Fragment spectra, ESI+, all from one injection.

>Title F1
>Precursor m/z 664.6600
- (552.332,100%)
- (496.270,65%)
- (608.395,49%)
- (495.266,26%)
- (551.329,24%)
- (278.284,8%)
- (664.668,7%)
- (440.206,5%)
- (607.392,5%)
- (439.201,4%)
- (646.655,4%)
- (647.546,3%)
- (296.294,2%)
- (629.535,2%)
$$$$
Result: Tentative composition C43H86NO3+. Much of the strong signal is not assigned to this ion. RT = 25.5 min

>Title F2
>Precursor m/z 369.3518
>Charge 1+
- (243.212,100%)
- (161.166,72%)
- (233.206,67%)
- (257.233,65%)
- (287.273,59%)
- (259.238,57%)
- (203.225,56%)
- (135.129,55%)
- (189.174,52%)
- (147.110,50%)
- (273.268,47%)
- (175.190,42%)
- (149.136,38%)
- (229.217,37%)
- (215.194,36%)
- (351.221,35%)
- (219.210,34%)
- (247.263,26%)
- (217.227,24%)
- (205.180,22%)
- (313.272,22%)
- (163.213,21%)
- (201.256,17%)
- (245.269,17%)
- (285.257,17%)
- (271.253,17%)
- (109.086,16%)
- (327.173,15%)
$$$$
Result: Tentative composition C27H45+. Much of the strong signal is not assigned to this ion. RT = 25.8 min

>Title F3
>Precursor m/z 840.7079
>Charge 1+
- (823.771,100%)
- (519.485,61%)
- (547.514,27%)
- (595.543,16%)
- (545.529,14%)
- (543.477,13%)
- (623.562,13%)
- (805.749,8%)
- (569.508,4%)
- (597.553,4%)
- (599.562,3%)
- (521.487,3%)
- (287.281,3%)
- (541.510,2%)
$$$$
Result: Tentative composition C53H94NO6+. RT = 26.0 min

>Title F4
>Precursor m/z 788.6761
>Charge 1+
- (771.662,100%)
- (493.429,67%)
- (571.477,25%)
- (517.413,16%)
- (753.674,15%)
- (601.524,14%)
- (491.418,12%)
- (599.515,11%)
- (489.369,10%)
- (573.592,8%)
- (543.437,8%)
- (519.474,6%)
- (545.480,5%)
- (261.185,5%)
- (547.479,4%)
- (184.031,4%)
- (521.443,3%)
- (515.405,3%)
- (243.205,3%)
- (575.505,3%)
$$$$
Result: Ion formula C49H90NO6+; adduct and structure open. RT = 25.8 min

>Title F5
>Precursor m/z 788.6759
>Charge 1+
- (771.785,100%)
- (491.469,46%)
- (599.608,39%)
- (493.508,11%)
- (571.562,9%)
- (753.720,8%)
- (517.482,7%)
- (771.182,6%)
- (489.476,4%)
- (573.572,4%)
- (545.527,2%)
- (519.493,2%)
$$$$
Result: Tentative composition C49H90NO6+. This scan alone may not settle the call. Much of the strong signal is not assigned to this ion. RT = 25.6 min

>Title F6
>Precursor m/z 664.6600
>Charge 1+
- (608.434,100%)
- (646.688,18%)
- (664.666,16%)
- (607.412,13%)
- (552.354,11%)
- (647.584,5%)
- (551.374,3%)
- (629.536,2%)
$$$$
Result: Tentative composition C43H86NO3+. This scan alone may not settle the call. Much of the strong signal is not assigned to this ion. RT = 25.7 min

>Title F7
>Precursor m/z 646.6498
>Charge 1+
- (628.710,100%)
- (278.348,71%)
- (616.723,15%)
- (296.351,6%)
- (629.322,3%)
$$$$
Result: Ion formula C43H84NO2+; adduct and structure open. This scan alone may not settle the call. Much of the strong signal is not assigned to this ion. RT = 25.5 min

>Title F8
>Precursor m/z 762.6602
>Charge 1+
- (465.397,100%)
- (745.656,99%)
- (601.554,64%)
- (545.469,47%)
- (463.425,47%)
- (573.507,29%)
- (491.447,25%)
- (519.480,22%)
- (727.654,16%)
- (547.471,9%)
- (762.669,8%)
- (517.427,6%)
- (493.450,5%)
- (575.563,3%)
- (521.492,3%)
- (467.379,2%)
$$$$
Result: Ion formula C47H88NO6+; adduct and structure open. RT = 25.5 min

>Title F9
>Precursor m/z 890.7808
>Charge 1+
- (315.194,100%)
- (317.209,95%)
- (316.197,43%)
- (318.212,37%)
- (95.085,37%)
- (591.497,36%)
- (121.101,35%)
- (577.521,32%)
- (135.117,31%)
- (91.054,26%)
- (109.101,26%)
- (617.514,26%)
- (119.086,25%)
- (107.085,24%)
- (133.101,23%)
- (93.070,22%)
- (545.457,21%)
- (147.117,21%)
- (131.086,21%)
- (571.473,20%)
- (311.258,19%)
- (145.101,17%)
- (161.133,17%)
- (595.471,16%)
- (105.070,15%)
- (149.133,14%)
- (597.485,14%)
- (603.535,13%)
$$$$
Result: Tentative composition C55H104NO7+. RT = 25.9 min.
Peaks: 617.514 C39H69O5+; 603.535 C39H71O4+; 591.497 C37H67O5+; 577.521 C37H69O4+; 545.457 C35H61O4+; 311.258 C19H35O3+; 161.133 C12H17+; 149.133 C11H17+; 147.117 C11H15+; 145.101 C11H13+; 135.117 C10H15+; 133.101 C10H13+; 131.086 C10H11+; 121.101 C9H13+; 119.086 C9H11+; 109.101 C8H13+; 107.085 C8H11+; 105.070 C8H9+; 95.085 C7H11+; 93.070 C7H9+; 91.054 C7H7+

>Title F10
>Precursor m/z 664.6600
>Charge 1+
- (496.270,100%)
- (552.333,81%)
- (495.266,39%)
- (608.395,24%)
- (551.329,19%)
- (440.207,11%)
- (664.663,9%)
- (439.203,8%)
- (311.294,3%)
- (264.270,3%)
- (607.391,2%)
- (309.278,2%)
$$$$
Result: Tentative composition C43H86NO3+. Much of the strong signal is not assigned to this ion. RT = 25.7 min

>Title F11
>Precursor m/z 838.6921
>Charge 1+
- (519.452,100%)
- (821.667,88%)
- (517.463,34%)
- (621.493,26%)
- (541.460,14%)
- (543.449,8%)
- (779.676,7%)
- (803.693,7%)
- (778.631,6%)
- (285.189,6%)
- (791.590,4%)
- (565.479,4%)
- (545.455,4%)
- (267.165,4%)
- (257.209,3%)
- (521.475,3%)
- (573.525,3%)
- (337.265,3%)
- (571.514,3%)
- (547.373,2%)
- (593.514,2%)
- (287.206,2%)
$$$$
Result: Ion formula C53H92NO6+; adduct and structure open. Likely class: Glycerolipids. RT = 25.6 min.
Peaks: 821.667 C53H89O6+ (loss of NH3); 541.460 C36H61O3+; 517.463 C34H61O3+

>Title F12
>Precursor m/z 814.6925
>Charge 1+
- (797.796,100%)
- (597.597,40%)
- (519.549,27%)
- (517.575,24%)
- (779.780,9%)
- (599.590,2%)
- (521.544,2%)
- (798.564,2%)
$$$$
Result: Tentative composition C51H92NO6+. Much of the strong signal is not assigned to this ion. RT = 25.7 min

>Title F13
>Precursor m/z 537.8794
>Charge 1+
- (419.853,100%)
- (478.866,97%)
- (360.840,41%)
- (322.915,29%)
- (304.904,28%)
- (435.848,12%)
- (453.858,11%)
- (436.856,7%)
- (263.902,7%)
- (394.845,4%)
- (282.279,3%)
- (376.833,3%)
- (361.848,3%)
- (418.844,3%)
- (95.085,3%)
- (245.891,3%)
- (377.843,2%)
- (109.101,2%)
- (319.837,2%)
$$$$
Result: Likely inorganic or metal-containing ion. RT = 25.8 min

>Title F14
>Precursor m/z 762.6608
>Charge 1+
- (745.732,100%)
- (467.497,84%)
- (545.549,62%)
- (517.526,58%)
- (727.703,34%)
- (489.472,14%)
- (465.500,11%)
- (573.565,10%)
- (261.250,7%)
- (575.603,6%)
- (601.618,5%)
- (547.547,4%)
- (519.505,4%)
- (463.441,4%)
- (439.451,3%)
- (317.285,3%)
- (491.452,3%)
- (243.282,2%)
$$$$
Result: Tentative composition C47H88NO6+. This scan alone may not settle the call. Much of the strong signal is not assigned to this ion. RT = 25.6 min

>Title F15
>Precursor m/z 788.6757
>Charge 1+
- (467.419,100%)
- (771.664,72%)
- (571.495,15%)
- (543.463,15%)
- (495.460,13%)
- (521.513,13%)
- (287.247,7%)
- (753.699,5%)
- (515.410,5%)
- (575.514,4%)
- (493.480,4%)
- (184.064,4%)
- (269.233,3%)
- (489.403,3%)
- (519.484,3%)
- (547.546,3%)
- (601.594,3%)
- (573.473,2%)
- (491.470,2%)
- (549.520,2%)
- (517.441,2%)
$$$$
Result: Tentative composition C49H90NO6+. RT = 25.9 min

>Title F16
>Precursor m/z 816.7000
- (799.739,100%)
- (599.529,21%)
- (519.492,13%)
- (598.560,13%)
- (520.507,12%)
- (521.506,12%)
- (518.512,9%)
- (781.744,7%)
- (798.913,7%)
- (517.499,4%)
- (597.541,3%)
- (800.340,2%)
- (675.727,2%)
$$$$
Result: Tentative composition C51H92NO6+. What was isolated is the M+2 isotope of that ion. RT = 25.7 min

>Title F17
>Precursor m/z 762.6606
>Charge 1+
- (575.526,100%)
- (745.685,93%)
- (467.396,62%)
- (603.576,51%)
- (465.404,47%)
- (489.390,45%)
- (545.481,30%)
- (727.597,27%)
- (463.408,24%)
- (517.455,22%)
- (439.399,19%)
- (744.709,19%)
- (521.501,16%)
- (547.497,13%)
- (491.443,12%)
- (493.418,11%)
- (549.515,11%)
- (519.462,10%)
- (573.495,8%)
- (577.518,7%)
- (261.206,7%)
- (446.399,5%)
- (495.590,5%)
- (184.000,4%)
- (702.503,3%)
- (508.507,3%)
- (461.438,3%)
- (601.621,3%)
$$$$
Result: Tentative composition C47H88NO6+. RT = 25.8 min

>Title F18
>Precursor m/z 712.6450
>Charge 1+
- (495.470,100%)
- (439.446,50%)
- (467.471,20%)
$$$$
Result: Ion formula C43H86NO6+; adduct and structure open. This scan alone may not settle the call. Much of the strong signal is not assigned to this ion. RT = 26.0 min

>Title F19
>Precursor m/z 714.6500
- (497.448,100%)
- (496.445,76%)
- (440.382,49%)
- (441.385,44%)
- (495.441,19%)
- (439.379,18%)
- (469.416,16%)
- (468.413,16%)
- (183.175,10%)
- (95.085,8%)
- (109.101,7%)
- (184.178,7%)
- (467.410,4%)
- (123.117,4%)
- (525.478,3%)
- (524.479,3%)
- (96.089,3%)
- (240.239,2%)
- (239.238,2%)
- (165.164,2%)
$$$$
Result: Tentative composition C43H86NO6+. What was isolated is the M+2 isotope of that ion. RT = 26.0 min

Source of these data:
Organism or sample type: Homo sapiens
Instrument: LTQ Velos ETD
Clinical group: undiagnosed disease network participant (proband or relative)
Material: blood plasma
Method: LC-MS/MS lipidomics, positive mode
Project: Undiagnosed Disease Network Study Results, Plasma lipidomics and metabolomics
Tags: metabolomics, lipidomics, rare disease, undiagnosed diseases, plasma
